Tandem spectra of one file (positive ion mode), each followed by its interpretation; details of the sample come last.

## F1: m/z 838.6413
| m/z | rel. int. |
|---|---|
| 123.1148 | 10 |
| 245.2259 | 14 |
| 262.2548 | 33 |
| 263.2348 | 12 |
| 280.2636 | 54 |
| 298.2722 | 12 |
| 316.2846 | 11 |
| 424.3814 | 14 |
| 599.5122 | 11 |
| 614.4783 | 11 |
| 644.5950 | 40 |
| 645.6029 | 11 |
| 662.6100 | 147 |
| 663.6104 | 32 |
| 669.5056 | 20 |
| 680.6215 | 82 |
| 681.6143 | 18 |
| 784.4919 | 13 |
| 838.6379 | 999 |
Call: Tentatively the lipid HexCer 40:1;O4 (C46H89NO10, [M+Na]+). This ion alone may not settle the call. RT 11.3 min.
Annotated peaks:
245.2259 = C18H29+
263.2348 = C16H32NaO+
280.2636 = C18H34NO+
316.2846 = C18H38NO3+
644.5950 = C40H79NNaO3+
645.6029 = C39H81O6+
662.6100 = C42H80NO4+
680.6215 = C42H82NO5+
681.6143 = C44H82NaO3+
838.6379 = C46H89NNaO10+ precursor

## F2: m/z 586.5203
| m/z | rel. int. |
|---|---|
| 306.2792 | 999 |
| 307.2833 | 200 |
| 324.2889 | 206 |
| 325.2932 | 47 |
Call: C38H68NO3+; most likely C38H67NO3 as [M+H]+. No structure assigned. RT 11.4 min.
Annotated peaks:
306.2792 = C20H36NO+
324.2889 = C20H38NO2+
Chance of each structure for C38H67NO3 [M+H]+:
CCCCCC=CCC=CCCCCCCCC(=O)NCCOC(=O)CCCCCCCC=CCC=CCCCCC (in silico), p=0.17
CCCCCC=CCC=CCCCCCCCC(=O)N(CCO)C(=O)CCCCCCCC=CCC=CCCCCC, p=0.14
something else, p=0.69

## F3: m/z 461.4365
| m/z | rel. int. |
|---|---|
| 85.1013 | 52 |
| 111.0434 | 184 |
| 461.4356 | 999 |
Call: The ion is C31H57O2+. RT 11.6 min.
Annotated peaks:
85.1013 = C6H13+
111.0434 = C6H7O2+
461.4356 = C31H57O2+ precursor

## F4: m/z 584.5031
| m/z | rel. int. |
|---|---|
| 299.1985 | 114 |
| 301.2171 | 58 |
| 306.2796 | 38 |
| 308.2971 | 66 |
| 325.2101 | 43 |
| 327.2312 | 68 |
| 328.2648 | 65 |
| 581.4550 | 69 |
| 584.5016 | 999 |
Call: Ion formula probably C36H67NNaO3+. This ion alone may not settle the call. RT 11.8 min.

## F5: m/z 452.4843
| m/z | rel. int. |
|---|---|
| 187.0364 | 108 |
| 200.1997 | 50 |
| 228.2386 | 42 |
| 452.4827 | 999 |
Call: Ion formula probably C30H62NO+. A better scan would help confirm this. RT 12.1 min.

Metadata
Source given for the study: food metagenome
MS platform: maXis
Sample metadata: material: Grain_mixtures_zoo_foods_other_plant; extract: ethanol; method: C18 RP-UHPLC, positive mode LC-MS/MS, Bruker maXis Impact; food description: Dairy Cattle Feed (Modesto Milling Co)
Study: GFOP - Food - Plate22 grain complex
Tags: Global FoodOmics, GFOP, grain, complex, metabolome, microbiome
MassIVE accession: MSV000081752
